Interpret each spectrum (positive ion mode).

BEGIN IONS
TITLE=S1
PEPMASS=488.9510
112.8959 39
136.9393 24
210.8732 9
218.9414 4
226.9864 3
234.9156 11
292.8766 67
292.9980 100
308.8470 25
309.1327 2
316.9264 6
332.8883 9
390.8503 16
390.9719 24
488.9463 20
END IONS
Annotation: Reads as inorganic or metal-containing ion. Retention 26 s.

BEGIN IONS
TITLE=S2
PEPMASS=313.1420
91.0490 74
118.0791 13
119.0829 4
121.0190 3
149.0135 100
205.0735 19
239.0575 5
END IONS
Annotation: Ion formula probably C19H21O4+. Some main peaks are unassigned, so the spectrum may be mixed. Retention 9 s.

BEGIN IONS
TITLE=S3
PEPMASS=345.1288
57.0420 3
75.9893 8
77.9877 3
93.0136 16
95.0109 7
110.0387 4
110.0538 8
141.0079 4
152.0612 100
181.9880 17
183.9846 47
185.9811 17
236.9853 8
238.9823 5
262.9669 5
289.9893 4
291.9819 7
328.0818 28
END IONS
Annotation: The ion is C14H21N2O8+. This scan alone may not settle the call. Retention 22 s.

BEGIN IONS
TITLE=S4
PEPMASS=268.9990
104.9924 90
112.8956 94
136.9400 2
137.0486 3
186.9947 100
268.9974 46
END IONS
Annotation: Likely salt cluster ion: C6H9O6Na4+. Retention 24 s.

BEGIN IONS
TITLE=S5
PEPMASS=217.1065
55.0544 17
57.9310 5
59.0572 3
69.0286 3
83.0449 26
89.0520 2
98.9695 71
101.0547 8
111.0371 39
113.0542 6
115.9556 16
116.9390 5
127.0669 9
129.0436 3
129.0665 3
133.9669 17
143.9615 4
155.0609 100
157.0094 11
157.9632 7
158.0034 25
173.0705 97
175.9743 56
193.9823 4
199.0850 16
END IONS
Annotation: Ion formula probably C10H17O5+. This scan alone may not settle the call. Retention 7 s.

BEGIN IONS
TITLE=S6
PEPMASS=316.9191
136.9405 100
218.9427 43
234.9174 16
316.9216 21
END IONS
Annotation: Likely salt cluster ion: C4H9O8PNaK2+. Retention 28 s.

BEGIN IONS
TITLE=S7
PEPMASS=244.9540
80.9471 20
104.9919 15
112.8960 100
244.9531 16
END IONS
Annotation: Reads as inorganic or metal-containing ion. Retention 23 s.

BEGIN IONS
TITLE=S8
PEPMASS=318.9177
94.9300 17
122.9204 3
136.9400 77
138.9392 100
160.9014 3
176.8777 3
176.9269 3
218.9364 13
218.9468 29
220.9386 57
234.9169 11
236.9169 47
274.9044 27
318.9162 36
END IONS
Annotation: Reads as inorganic or metal-containing ion. Retention 28 s.

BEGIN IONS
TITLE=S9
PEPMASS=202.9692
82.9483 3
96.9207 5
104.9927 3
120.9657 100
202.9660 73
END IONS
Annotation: Likely salt cluster ion: C2H6O6PNa2+. Retention 23 s.

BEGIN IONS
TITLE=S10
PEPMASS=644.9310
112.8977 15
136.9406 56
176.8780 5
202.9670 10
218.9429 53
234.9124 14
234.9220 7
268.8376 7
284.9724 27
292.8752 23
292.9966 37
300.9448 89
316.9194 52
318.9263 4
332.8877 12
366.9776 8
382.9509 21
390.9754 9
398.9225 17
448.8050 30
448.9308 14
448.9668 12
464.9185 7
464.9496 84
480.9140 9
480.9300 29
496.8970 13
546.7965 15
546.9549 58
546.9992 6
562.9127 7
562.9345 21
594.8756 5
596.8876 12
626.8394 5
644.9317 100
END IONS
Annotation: Reads as inorganic or metal-containing ion. Retention 26 s.

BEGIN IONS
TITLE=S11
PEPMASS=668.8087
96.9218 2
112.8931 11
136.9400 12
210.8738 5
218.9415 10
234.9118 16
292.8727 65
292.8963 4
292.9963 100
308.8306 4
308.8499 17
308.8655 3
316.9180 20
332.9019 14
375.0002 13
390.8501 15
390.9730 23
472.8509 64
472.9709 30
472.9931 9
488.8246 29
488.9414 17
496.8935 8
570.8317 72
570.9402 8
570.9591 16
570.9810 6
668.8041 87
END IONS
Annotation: Reads as inorganic or metal-containing ion. Retention 27 s.

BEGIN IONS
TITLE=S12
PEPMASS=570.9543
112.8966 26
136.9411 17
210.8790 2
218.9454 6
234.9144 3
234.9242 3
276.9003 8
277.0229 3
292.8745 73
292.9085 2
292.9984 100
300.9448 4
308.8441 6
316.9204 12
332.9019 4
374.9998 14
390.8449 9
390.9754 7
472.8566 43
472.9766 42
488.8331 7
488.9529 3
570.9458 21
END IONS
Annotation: Reads as inorganic or metal-containing ion. Retention 26 s.

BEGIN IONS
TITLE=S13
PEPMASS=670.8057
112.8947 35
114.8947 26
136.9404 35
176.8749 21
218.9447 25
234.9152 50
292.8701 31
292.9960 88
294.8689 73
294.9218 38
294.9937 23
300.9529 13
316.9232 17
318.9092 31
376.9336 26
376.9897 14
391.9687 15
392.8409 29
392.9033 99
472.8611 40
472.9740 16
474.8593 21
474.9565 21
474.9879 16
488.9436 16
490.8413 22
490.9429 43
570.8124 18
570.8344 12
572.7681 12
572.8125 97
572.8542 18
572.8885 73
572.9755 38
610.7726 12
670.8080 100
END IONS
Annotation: Reads as inorganic or metal-containing ion. Retention 27 s.

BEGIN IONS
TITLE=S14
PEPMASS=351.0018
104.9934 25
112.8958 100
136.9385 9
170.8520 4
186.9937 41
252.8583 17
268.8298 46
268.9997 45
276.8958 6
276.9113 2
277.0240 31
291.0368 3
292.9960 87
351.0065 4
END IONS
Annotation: Reads as inorganic or metal-containing ion. Retention 24 s.

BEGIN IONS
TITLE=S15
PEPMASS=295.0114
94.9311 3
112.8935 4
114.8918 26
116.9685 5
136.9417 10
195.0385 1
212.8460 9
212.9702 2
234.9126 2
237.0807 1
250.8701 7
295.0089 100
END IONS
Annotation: Reads as inorganic or metal-containing ion. Retention 28 s.

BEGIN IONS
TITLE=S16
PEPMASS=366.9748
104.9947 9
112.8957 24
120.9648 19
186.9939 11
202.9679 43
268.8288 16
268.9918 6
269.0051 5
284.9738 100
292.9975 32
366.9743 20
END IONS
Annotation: Reads as inorganic or metal-containing ion. Retention 25 s.

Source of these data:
Organism: Homo sapiens
Study design: Serum from breast cancer patients was profiled by untargeted metabolomics and lipidomics before and after 3 months of aromatase inhibitor therapy. Half of the patients stopped treatment within 6 months because of arthralgia; the other half stayed on therapy for at least 24 months without significant arthralgia. The aim is to find the effects of therapy and profile changes linked to symptoms.
Method: positive mode
Time: 3 months
Treatment: aromatase inhibitor therapy
Material: serum
Clinical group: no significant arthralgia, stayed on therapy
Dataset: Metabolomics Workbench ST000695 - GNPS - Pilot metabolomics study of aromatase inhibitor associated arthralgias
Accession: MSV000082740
